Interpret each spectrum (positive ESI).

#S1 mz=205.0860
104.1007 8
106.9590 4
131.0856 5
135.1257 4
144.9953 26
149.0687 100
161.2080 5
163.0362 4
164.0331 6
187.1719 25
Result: Tentative composition C12H13O3+. This scan alone may not settle the call. Some main peaks are unassigned, so the spectrum may be mixed. Retention 443 s.

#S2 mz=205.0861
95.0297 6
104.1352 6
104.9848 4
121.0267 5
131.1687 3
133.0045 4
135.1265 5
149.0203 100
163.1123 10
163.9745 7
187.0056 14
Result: Tentative composition C12H13O3+. This scan alone may not settle the call. Some main peaks are unassigned, so the spectrum may be mixed. Retention 428 s.

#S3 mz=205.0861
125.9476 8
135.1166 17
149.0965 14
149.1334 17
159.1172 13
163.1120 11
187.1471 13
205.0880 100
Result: Tentative composition C12H13O3+. This scan alone may not settle the call. Retention 427 s.

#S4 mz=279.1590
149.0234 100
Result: [M+H]+ of C16H22O4; a weak lead is Dibutyl phthalate, CCCCOC(=O)c1ccccc1C(=O)OCCCC or something close to it. Retention 435 s.
Assigned peaks: 149.0234: C8H5O3+ loss of C8H18O
Ranked candidates for C16H22O4 [M+H]+: Dibutyl phthalate, CCCCOC(=O)c1ccccc1C(=O)OCCCC: 0.52; Diisobutyl phthalate, CC(C)COC(=O)c1ccccc1C(=O)OCC(C)C: 0.07; MEHP, CCCCC(CC)COC(=O)c1ccccc1C(=O)O: 0.05; something else: 0.36

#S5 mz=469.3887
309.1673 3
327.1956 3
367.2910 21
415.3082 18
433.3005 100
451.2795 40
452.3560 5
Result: Tentative composition C28H53O5+. This scan alone may not settle the call. Some main peaks are unassigned, so the spectrum may be mixed. Retention 432 s.

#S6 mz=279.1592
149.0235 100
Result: [M+H]+ of C16H22O4; a weak lead is Dibutyl phthalate, CCCCOC(=O)c1ccccc1C(=O)OCCCC or something close to it. Retention 426 s.
Assigned peaks: 149.0235: C8H5O3+ loss of C8H18O
Ranked candidates for C16H22O4 [M+H]+: Dibutyl phthalate, CCCCOC(=O)c1ccccc1C(=O)OCCCC: 0.52; Diisobutyl phthalate, CC(C)COC(=O)c1ccccc1C(=O)OCC(C)C: 0.07; MEHP, CCCCC(CC)COC(=O)c1ccccc1C(=O)O: 0.05; something else: 0.36

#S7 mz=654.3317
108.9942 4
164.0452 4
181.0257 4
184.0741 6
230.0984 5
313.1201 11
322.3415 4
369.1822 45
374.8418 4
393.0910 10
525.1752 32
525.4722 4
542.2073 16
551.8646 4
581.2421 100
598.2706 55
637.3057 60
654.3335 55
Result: Tentative composition C33H54NO8P2+. This scan alone may not settle the call. Retention 468 s.
Assigned peaks: 184.0741: C5H15NO4P+; 313.1201: C15H22O5P+; 369.1822: C19H30O5P+; 542.2073: C25H38NO8P2+ loss of C8H16; 581.2421: C29H43O8P2+ loss of C4H11N; 598.2706: C29H46NO8P2+ loss of C4H8; 637.3057: C33H51O8P2+ loss of NH3; 654.3335: C33H54NO8P2+ (precursor)

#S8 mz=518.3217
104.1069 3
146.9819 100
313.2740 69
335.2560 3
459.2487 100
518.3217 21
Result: Tentatively the lipid LPC 16:0 (C24H50NO7P, [M+Na]+). Retention 441 s.
Assigned peaks: 146.9819: C2H5NaO4P+; 313.2740: C19H37O3+; 459.2487: C21H41NaO7P+ loss of C3H9N; 518.3217: C24H50NNaO7P+ (precursor)

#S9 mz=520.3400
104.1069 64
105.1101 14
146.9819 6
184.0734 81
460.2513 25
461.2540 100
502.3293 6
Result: The ion is C26H51NO7P+. Retention 446 s.
Assigned peaks: 104.1069: C5H14NO+; 184.0734: C5H15NO4P+; 502.3293: C26H49NO6P+ loss of H2O

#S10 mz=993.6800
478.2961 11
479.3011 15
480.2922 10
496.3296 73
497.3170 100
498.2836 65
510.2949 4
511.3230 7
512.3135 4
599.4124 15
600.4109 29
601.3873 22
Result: Tentative composition C48H101N2O14P2+. What was isolated is the M+2 isotope of that ion. Retention 455 s.

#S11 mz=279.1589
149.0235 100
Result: [M+H]+ of C16H22O4; a weak lead is Dibutyl phthalate, CCCCOC(=O)c1ccccc1C(=O)OCCCC or something close to it. Retention 459 s.
Assigned peaks: 149.0235: C8H5O3+ loss of C8H18O
Ranked candidates for C16H22O4 [M+H]+: Dibutyl phthalate, CCCCOC(=O)c1ccccc1C(=O)OCCCC: 0.52; Diisobutyl phthalate, CC(C)COC(=O)c1ccccc1C(=O)OCC(C)C: 0.07; MEHP, CCCCC(CC)COC(=O)c1ccccc1C(=O)O: 0.05; something else: 0.36

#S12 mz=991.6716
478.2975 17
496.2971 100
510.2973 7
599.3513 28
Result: The ion is C48H101N2O14P2+. This scan alone may not settle the call. Retention 451 s.

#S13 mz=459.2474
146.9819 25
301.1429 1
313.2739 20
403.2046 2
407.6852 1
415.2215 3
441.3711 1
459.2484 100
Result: [M+Na]+ of C21H41O7P; a weak lead is C=COP(=O)(O)OCC(O)COC(=O)CCCCCCCCCCCCCCC or something close to it. Retention 462 s.
Assigned peaks: 146.9819: C2H5NaO4P+; 313.2739: C19H37O3+ loss of C2H4NaO4P; 415.2215: C19H37NaO6P+ loss of C2H4O; 459.2484: C21H41NaO7P+ (precursor)
Ranked candidates for C21H41O7P [M+Na]+: C=COP(=O)(O)OCC(O)COC(=O)CCCCCCCCCCCCCCC: 0.25; CCCCCCCCCCCCCCCC(=O)OCC(O)COP1(=O)OCCO1 (in silico): 0.10; something else: 0.65

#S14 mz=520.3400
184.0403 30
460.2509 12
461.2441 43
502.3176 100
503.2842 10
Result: The ion is C26H51NO7P+. This scan alone may not settle the call. Some main peaks are unassigned, so the spectrum may be mixed. Retention 447 s.

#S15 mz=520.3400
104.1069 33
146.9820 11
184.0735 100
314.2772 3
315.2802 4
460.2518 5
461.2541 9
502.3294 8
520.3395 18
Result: Tentatively the lipid LPC 18:2 (C26H50NO7P, [M+H]+). Retention 438 s.
Assigned peaks: 104.1069: C5H14NO+; 184.0735: C5H15NO4P+; 502.3294: C26H49NO6P+ loss of H2O; 520.3395: C26H51NO7P+ (precursor)

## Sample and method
Organism or sample type: Homo sapiens
Instrument: LTQ Velos ETD
This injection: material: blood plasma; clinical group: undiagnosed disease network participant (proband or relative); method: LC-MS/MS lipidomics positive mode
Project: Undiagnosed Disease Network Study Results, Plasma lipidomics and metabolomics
